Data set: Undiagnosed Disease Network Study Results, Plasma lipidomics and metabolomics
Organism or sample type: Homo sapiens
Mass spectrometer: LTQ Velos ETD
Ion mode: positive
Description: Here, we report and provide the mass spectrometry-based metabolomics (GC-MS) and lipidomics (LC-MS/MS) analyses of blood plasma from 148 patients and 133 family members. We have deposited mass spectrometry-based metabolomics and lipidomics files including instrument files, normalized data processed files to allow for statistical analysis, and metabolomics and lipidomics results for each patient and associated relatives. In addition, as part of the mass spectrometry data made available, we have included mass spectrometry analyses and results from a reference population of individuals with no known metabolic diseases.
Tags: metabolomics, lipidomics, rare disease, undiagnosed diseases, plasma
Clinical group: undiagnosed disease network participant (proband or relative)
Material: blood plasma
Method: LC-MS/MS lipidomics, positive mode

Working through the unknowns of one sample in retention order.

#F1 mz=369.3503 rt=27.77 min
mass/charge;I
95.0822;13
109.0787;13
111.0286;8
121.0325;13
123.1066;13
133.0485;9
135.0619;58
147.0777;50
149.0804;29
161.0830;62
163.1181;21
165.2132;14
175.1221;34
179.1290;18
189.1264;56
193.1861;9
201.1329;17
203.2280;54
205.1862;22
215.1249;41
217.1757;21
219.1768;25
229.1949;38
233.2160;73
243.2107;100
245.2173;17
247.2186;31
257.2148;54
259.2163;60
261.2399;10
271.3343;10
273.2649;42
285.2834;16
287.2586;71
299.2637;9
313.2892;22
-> Tentative composition C27H45+. Much of the strong signal is not assigned to this ion.

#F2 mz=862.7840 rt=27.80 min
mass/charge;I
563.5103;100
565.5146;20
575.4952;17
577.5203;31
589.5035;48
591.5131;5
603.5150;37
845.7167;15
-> The ion is C54H104NO6+.

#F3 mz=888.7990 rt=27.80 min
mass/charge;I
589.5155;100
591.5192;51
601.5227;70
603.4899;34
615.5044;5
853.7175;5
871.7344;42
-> The ion is C56H106NO6+. This scan alone may not settle the call.

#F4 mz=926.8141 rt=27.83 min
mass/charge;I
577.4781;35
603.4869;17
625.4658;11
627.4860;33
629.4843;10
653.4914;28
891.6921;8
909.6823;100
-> Tentative composition C59H108NO6+. Much of the strong signal is not assigned to this ion.

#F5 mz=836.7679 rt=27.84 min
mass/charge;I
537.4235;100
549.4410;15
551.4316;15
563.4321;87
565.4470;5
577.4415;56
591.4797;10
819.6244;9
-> The ion is C52H102NO6+. This scan alone may not settle the call. Much of the strong signal is not assigned to this ion.

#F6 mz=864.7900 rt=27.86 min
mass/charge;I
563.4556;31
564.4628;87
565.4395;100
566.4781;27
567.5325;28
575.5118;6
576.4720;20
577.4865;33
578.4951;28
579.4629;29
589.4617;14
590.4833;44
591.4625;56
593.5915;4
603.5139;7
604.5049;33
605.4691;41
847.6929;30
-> The ion is C54H104NO6+. The selected precursor is its M+2 isotope peak.

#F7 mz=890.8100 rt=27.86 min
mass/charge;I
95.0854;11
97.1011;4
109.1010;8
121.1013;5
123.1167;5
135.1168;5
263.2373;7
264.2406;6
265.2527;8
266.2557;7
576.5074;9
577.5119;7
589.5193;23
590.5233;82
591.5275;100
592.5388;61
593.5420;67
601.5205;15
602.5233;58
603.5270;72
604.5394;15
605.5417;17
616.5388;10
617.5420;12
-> The ion is C56H106NO6+. The selected precursor is its M+2 isotope peak.

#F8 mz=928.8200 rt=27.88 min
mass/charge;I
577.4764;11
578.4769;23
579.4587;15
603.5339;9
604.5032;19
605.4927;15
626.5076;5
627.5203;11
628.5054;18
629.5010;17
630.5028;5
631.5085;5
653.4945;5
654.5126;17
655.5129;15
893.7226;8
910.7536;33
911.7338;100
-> The ion is C59H108NO6+. The selected precursor is its M+2 isotope peak.

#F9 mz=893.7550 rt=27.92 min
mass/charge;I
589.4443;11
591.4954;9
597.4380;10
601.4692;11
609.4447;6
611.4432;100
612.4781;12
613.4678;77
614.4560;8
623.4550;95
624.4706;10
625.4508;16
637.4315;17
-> The ion is C56H102NaO6+. This scan alone may not settle the call. Much of the strong signal is not assigned to this ion.

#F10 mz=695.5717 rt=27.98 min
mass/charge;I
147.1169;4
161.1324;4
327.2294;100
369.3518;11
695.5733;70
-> Probably CE 20:4, C47H76O2, as [M+Na]+.
Fragment ions: 147.1169 C11H15+; 161.1324 C12H17+; 327.2294 C20H32NaO2+; 369.3518 C27H45+; 695.5733 precursor

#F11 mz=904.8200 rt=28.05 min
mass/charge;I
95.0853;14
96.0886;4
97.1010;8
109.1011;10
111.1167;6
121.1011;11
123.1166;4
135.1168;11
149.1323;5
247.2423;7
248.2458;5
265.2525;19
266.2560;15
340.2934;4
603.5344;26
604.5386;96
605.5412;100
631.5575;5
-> Tentative composition C57H108NO6+. The selected precursor is its M+2 isotope peak.

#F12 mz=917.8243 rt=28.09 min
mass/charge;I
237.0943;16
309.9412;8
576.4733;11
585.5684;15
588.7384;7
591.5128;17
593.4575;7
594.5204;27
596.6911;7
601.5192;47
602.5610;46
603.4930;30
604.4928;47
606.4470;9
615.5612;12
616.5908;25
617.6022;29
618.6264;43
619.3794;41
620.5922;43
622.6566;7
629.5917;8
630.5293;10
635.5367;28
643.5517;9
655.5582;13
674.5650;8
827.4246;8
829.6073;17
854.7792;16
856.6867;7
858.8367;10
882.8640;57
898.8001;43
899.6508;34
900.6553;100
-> Tentative composition C57H109N2O6+. This scan alone may not settle the call.

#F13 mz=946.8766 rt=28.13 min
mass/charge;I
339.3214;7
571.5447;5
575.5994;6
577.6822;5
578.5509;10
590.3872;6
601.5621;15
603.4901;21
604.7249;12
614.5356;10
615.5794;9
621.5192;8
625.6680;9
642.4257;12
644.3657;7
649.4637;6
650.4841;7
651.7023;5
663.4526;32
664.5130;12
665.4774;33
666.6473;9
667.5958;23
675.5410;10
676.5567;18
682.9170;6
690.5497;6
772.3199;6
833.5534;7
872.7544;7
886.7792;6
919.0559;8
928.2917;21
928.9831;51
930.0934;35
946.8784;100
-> Tentative composition C60H116NO6+. Much of the strong signal is not assigned to this ion.

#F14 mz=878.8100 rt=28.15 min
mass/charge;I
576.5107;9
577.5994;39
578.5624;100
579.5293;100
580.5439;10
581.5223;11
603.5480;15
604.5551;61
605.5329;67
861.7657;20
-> Tentative composition C55H106NO6+. The selected precursor is its M+2 isotope peak.

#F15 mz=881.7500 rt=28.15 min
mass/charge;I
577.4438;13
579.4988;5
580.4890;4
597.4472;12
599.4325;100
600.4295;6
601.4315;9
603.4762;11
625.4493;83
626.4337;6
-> Tentative composition C55H102NaO6+. This scan alone may not settle the call.
